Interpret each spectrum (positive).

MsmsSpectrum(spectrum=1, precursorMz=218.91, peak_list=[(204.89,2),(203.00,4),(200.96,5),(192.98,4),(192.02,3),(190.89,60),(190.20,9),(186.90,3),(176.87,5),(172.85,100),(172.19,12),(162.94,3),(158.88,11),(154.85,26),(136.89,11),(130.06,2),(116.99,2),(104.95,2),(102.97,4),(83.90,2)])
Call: Reads as inorganic or metal-containing ion. RT 5.2 min.

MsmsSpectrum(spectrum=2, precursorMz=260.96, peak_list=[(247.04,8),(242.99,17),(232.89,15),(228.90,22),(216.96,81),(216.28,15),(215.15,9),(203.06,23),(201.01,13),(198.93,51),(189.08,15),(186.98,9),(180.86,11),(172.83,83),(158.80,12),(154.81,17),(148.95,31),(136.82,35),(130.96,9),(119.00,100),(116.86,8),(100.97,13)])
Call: Reads as inorganic or metal-containing ion. RT 5.2 min.

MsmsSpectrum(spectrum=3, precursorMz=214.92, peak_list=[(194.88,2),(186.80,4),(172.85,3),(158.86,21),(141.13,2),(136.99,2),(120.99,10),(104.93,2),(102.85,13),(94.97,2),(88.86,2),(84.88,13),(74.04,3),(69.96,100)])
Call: Reads as inorganic or metal-containing ion. RT 5.2 min.

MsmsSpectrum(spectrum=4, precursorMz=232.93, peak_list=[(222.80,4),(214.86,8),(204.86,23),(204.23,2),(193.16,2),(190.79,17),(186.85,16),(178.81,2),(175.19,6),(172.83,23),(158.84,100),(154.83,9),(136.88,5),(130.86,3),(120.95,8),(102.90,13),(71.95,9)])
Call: Reads as inorganic or metal-containing ion. RT 5.2 min.

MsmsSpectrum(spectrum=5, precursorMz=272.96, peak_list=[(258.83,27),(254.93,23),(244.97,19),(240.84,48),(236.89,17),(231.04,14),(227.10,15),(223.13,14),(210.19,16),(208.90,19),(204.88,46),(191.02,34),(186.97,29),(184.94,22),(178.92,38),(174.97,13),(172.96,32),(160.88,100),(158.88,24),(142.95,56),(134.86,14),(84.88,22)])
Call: Reads as inorganic or metal-containing ion. RT 5.2 min.

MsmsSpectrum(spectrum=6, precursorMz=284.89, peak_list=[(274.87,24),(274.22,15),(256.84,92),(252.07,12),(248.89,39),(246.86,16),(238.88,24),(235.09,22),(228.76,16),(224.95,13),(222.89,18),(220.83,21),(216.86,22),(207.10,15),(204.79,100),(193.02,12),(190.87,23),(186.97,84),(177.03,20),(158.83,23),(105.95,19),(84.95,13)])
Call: Reads as inorganic or metal-containing ion. RT 5.2 min.

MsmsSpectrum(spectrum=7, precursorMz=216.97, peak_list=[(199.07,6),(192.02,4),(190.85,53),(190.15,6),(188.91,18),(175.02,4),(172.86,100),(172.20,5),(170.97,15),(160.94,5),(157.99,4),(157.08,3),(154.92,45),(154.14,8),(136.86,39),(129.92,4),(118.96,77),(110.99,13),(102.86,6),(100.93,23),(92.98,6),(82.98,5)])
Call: Reads as inorganic or metal-containing ion. RT 5.2 min.

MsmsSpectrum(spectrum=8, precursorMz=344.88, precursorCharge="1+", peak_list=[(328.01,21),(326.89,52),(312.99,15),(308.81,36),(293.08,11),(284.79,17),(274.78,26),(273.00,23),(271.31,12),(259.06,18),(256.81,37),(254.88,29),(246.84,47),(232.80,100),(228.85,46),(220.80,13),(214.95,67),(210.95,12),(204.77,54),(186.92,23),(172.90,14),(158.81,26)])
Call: Reads as inorganic or metal-containing ion. RT 5.2 min.

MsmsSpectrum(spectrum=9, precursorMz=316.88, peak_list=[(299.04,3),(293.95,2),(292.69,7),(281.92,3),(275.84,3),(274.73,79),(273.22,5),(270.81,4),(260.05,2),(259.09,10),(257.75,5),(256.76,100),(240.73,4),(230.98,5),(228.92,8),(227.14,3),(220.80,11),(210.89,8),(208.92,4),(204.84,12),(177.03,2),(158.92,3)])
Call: Reads as inorganic or metal-containing ion. RT 5.2 min.

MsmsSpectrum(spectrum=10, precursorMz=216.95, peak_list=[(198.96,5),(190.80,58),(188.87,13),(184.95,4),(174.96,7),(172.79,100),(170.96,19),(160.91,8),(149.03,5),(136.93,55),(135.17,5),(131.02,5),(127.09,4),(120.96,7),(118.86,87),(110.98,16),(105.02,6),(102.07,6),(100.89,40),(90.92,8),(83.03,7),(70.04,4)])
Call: Reads as inorganic or metal-containing ion. RT 5.2 min.

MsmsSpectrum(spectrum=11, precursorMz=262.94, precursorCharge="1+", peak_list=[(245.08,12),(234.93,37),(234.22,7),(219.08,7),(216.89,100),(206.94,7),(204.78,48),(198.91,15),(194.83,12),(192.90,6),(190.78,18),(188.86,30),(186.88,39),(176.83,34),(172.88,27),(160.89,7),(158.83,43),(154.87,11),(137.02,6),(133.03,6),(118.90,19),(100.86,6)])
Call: Reads as inorganic or metal-containing ion. RT 5.2 min.

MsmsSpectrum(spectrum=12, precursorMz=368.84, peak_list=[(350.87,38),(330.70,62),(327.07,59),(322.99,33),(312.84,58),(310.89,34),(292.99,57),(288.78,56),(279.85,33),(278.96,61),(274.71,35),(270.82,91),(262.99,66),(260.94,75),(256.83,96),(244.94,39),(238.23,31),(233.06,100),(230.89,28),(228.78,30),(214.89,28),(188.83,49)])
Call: Reads as inorganic or metal-containing ion. RT 5.2 min.

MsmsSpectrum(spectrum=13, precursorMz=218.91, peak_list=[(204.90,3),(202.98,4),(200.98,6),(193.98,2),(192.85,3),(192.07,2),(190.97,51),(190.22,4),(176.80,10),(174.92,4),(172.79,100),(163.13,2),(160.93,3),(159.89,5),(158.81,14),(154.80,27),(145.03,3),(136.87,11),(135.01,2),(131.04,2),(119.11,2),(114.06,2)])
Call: Reads as inorganic or metal-containing ion. RT 5.3 min.

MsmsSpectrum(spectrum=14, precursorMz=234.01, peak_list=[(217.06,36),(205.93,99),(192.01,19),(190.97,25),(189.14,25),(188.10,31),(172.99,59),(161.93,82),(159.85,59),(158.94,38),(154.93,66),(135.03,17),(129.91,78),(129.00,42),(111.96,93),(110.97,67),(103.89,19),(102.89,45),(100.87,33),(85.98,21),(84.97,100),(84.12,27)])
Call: Reads as inorganic or metal-containing ion. RT 5.3 min.

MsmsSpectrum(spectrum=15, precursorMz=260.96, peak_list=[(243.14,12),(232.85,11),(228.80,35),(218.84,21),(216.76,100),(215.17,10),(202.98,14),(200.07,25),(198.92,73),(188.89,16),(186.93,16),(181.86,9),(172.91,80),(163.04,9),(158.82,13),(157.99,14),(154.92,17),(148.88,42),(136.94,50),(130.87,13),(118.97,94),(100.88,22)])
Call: Reads as inorganic or metal-containing ion. RT 5.3 min.

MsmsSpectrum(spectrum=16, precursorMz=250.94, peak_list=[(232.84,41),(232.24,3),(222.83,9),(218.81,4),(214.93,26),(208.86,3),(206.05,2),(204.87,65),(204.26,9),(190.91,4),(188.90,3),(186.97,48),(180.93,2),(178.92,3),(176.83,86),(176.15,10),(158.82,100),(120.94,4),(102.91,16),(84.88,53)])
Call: Reads as inorganic or metal-containing ion. RT 5.3 min.

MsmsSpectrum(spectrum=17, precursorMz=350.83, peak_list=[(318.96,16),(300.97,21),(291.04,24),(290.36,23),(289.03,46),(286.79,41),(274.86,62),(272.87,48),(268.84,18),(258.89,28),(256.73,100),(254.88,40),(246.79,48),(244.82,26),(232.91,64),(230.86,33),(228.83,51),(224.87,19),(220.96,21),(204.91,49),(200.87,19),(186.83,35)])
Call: Reads as inorganic or metal-containing ion. RT 5.3 min.

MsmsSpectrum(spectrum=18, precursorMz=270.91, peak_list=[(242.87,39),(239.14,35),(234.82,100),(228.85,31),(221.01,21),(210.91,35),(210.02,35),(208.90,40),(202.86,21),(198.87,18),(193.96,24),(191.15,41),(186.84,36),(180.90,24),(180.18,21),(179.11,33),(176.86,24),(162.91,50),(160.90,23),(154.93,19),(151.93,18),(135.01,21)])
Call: Reads as inorganic or metal-containing ion. RT 5.3 min.

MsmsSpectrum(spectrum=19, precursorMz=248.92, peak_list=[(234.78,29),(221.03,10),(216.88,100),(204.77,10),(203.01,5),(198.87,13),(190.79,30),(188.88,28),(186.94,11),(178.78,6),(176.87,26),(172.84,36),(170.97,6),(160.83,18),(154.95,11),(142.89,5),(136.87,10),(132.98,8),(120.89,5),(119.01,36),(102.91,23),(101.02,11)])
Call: Reads as inorganic or metal-containing ion. RT 5.3 min.

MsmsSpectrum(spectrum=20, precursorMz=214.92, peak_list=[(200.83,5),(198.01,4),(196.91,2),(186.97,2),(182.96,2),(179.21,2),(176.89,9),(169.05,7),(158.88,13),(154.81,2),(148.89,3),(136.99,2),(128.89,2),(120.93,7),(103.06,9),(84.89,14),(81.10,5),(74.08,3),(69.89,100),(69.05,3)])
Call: Reads as inorganic or metal-containing ion. RT 5.3 min.

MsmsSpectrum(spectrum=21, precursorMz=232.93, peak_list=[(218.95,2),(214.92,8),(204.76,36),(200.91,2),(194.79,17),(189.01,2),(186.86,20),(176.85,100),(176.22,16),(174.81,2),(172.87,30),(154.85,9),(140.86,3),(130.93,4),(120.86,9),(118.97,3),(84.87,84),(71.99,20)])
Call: Reads as inorganic or metal-containing ion. RT 5.3 min.

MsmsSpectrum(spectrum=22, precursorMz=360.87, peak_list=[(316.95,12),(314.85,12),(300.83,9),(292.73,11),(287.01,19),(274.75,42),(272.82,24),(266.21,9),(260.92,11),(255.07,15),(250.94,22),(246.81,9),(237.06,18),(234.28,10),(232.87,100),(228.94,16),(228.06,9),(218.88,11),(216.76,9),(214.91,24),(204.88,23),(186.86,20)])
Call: Reads as inorganic or metal-containing ion. RT 5.3 min.

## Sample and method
Source given for the study: grassland soil
Instrument: Orbitrap Fusion
Study design: Water extract of grassland soil from a prairie biological station was analysed by LC-MS as a tutorial dataset.
Preparation in this study: Soil extracted with water; analysed by LC-MS on an Orbitrap Fusion.
This injection: material: soil; method: Orbitrap Fusion; extract: water; setting: prairie grassland
Data set: Konza Prairie soil LCMS analysis
Keywords: soil, metals, grassland
